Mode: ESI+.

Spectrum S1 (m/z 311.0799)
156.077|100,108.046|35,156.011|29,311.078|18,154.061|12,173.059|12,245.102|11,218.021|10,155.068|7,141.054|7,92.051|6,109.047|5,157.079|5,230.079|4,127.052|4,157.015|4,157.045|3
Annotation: Likely Sulfadimethoxine, COc1cc(NS(=O)(=O)c2ccc(N)cc2)nc(OC)n1 (C12H14N4O4S, [M+H]+). Likely class: Benzene and substituted derivatives. Eluted at 4.9 min.
Structure candidates for C12H14N4O4S [M+H]+, most likely first: Sulfadimethoxine, COc1cc(NS(=O)(=O)c2ccc(N)cc2)nc(OC)n1 (0.78); sulphamoprine, COc1cc(OC)nc(NS(=O)(=O)c2ccc(N)cc2)n1 (0.09); Sulfadoxine, COc1ncnc(NS(=O)(=O)c2ccc(N)cc2)c1OC (0.05); other (0.08)
Peak assignments: 311.078: C12H15N4O4S+ precursor; 245.102: C12H13N4O2+ (loss of H2O2S); 156.077: C6H10N3O2+ (loss of C6H5NO2S); 156.011: C6H6NO2S+ (loss of C6H9N3O2); 154.061: C6H8N3O2+ (loss of C6H7NO2S); 141.054: C7H9O3+ (loss of C5H6N4OS); 108.046: C6H6NO+

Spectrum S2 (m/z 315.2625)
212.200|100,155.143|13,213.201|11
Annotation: Tentatively 2-[3-(decanoylamino)propyl-dimethylazaniumyl]acetate, CCCCCCCCCC(=O)NCCC[N+](C)(C)CC(=O)[O-] (C17H34N2O3, [M+H]+). Eluted at 5.5 min.
Structure candidates for C17H34N2O3 [M+H]+, most likely first: 2-[3-(decanoylamino)propyl-dimethylazaniumyl]acetate, CCCCCCCCCC(=O)NCCC[N+](C)(C)CC(=O)[O-] (0.54); other (0.46)
Peak assignments: 212.200: C13H26NO+ (loss of C4H9NO2); 155.143: C10H19O+ (loss of C7H16N2O2)

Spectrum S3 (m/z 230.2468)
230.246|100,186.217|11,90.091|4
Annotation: Composition C14H32NO+; not identified further. A better scan would help confirm this. Eluted at 5.7 min.

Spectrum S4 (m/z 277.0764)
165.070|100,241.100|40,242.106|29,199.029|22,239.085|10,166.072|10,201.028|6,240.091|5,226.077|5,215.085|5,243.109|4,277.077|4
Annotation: Likely (2-Chlorophenyl)diphenylmethanol, OC(c1ccccc1)(c1ccccc1)c1ccccc1Cl (C19H15ClO, [M+H-H2O]+). Likely class: Triphenyl compounds. Eluted at 5.9 min.
Structure candidates for C19H15ClO [M+H-H2O]+, most likely first: (2-Chlorophenyl)diphenylmethanol, OC(c1ccccc1)(c1ccccc1)c1ccccc1Cl (0.76); other (0.24)
Peak assignments: 277.077: C19H14Cl+ precursor; 241.100: C19H13+ (loss of HCl); 215.085: C17H11+ (loss of C2H3Cl); 199.029: C13H8Cl+ (loss of C6H6); 165.070: C13H9+ (loss of C6H5Cl)

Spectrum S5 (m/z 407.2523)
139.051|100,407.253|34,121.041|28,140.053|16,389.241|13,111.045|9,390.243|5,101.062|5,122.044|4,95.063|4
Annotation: Ion formula probably C22H35N2O5+. Eluted at 6.1 min.
Peak assignments: 407.253: C22H35N2O5+ precursor; 389.241: C22H33N2O4+ (loss of H2O); 139.051: C6H7N2O2+; 121.041: C6H5N2O+; 111.045: C6H7O2+

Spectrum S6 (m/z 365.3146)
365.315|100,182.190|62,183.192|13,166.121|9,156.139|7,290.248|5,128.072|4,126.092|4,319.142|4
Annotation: C22H41N2O2+; most likely C22H40N2O2 as [M+H]+. No structure assigned. Eluted at 6.3 min.
Structure candidates for C22H40N2O2 [M+H]+, most likely first: CCCCCCN1C(=O)C2(CC(C)(C)NC(C)(C)C2)OC12CCCCC2 (0.25); CC1(C)CC2(CC(C)(C)N1)OC1(CCCCCCCCCCC1)NC2=O (0.23); CCCCCCCCC1CC2(C1)NC(=O)C1(CC(C)(C)NC(C)(C)C1)O2 (0.06); CC1(C)NCCC2(OC3(CCCCCCCCCCC3)NC2=O)C1(C)C (0.05); other (0.41)
Peak assignments: 365.315: C22H41N2O2+ precursor; 290.248: C19H32NO+ (loss of C3H9NO); 182.190: C12H24N+ (loss of C10H17NO2); 166.121: C10H16NO+ (loss of C12H25NO); 156.139: C9H18NO+; 128.072: C6H10NO2+; 126.092: C7H12NO+

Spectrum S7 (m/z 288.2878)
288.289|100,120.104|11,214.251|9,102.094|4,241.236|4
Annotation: Tentatively 2,3-dihydroxypropyl-dodecyl-dimethylazanium, CCCCCCCCCCCC[N+](C)(C)CC(O)CO or a related isomer (C17H38NO2, [M]+). Eluted at 6.3 min.
Structure candidates for C17H38NO2 [M]+, most likely first: 2,3-dihydroxypropyl-dodecyl-dimethylazanium, CCCCCCCCCCCC[N+](C)(C)CC(O)CO (0.66); other (0.34)
Peak assignments: 288.289: C17H38NO2+ precursor; 214.251: C14H32N+ (loss of C3H6O2); 120.104: C5H14NO2+ (loss of C12H24)

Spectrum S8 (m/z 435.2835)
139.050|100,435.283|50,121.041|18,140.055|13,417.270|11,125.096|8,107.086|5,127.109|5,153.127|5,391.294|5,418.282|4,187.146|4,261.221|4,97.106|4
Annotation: C24H39N2O5+; most likely C24H38N2O5 as [M+H]+. No structure assigned. Eluted at 6.5 min.
Structure candidates for C24H38N2O5 [M+H]+, most likely first: O=C(O)CCCCCCCCCCCCCCCCC(=O)Nc1ncccc1C(=O)O (in silico) (0.11); other (0.89)
Peak assignments: 435.283: C24H39N2O5+ precursor; 417.270: C24H37N2O4+ (loss of H2O); 391.294: C23H39N2O3+ (loss of CO2); 261.221: C18H29O+ (loss of C6H10N2O4); 153.127: C10H17O+; 139.050: C6H7N2O2+; 125.096: C8H13O+; 121.041: C6H5N2O+; 107.086: C8H11+

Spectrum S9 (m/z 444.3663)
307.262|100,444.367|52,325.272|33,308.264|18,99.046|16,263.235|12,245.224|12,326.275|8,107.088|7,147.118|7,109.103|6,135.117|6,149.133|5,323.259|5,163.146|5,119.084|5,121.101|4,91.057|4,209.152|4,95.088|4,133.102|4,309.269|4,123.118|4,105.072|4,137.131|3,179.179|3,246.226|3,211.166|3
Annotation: Fragments with one fitting formula: 149.133 C11H17+, 99.046 C5H7O2+. Eluted at 6.9 min.

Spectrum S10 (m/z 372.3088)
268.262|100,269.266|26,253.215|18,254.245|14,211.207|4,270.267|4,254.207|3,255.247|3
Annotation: Ion formula probably C21H42NO4+. Eluted at 7.0 min.
Peak assignments: 268.262: C17H34NO+ (loss of C4H8O3); 254.245: C16H32NO+ (loss of C5H10O3); 253.215: C16H29O2+ (loss of C5H13NO2); 211.207: C14H27O+ (loss of C7H15NO3)

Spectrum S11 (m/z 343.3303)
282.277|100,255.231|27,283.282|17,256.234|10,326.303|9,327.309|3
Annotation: C20H43N2O2+; most likely C20H42N2O2 as [M+H]+. No structure assigned. Eluted at 7.6 min.
Structure candidates for C20H42N2O2 [M+H]+, most likely first: N-[2-(2-hydroxyethylamino)ethyl]hexadecanamide, CCCCCCCCCCCCCCCC(=O)NCCNCCO (0.30); CCCCCCCCCCCCCCCC(=O)N(CCN)CCO (in silico) (0.09); other (0.61)
Peak assignments: 326.303: C20H40NO2+ (loss of NH3); 282.277: C18H36NO+ (loss of C2H7NO); 255.231: C16H31O2+ (loss of C4H12N2)

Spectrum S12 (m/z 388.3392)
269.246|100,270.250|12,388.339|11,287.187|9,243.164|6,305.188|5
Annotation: C22H46NO4+; most likely C22H46NO4 as [M]+. No structure assigned. Eluted at 7.7 min.
Structure candidates for C22H46NO4 [M]+, most likely first: CCCCCCCCCCCCCCC(=O)OCC[N+](C)(CCO)CCO (in silico) (0.14); CCCCCCCCCCCCCC(=O)OCCC[N+](C)(C)CC(O)CO (in silico) (0.03); CCCCCCCCCCCCCC(=O)OCCC[N+](C)(CCO)CCO (in silico) (0.03); other (0.80)
Peak assignments: 388.339: C22H46NO4+ precursor; 269.246: C17H33O2+ (loss of C5H13NO2)

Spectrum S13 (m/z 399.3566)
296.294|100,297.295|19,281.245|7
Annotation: Likely pendecamaine, CCCCCCCCCCCCCCCC(=O)NCCC[N+](C)(C)CC(=O)[O-] or a close isomer (C23H46N2O3, [M+H]+). Likely class: Carboxylic acids and derivatives. Eluted at 7.8 min.
Structure candidates for C23H46N2O3 [M+H]+, most likely first: pendecamaine, CCCCCCCCCCCCCCCC(=O)NCCC[N+](C)(C)CC(=O)[O-] (0.80); other (0.20)
Peak assignments: 296.294: C19H38NO+ (loss of C4H9NO2); 281.245: C18H33O2+ (loss of C5H14N2O)

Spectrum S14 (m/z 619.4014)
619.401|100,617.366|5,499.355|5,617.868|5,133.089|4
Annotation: Composition C30H60NaO11+; not identified further. Another ion of the same compound would help confirm this. Eluted at 8.3 min.

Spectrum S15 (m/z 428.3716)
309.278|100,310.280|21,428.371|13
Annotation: C25H50NO4+; most likely C25H50NO4 as [M]+. No structure assigned. Eluted at 8.3 min.
Structure candidates for C25H50NO4 [M]+, most likely first: CCCCCCCCC=CCCCCCCCC(=O)OCC[N+](C)(CCO)CCO (0.38); other (0.62)
Peak assignments: 428.371: C25H50NO4+ precursor; 309.278: C20H37O2+ (loss of C5H13NO2)

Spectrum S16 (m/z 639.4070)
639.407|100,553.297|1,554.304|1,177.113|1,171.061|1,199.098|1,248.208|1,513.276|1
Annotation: Ion formula probably C35H59O10+. Eluted at 8.5 min.
Peak assignments: 639.407: C35H59O10+ precursor; 553.297: C29H45O10+ (loss of C6H14); 199.098: C10H15O4+

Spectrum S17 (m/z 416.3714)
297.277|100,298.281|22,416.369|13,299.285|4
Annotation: Ion formula probably C24H50NO4+. Eluted at 8.5 min.
Structure candidates for C24H50NO4 [M]+, most likely first: CCCCCCCCCCCCCCCCC(=O)OCC[N+](C)(CCO)CCO (in silico) (0.11); other (0.89)
Peak assignments: 416.369: C24H50NO4+ precursor; 297.277: C19H37O2+ (loss of C5H13NO2)

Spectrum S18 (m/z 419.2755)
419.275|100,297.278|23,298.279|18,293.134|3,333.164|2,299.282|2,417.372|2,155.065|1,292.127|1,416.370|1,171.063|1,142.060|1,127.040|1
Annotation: Ion formula probably C23H40NaO5+. Another ion of the same compound would help confirm this. Eluted at 8.6 min.
Peak assignments: 419.275: C23H40NaO5+ precursor; 333.164: C17H26NaO5+ (loss of C6H14); 297.278: C19H37O2+ (loss of C4H3NaO3); 293.134: C14H22NaO5+ (loss of C9H18)

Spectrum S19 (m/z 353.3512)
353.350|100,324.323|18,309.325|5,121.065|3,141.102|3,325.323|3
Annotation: C22H45N2O+; most likely C22H44N2O as [M+H]+. No structure assigned. Eluted at 8.6 min.
Structure candidates, most likely first: 2-(2-heptadecyl-4,5-dihydroimidazol-1-yl)ethanol, CCCCCCCCCCCCCCCCCC1=NCCN1CCO as [M+H]+ (0.43); CCCCCCCCCCCCCCCC1=NCC[N+]1(CC)CCO as [M]+ (0.04); other (0.53)
Peak assignments: 353.350: C22H45N2O+ precursor; 325.323: C20H41N2O+ (loss of C2H4); 324.323: C21H42NO+ (loss of CH3N); 309.325: C20H41N2+ (loss of C2H4O); 141.102: C7H13N2O+; 121.065: C8H9O+

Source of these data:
Source given for the study: Homo sapiens
Acquired on: maXis
Material: child mattress dust
Health: no asthma
Project: Mattress Dust
Keywords: asthma
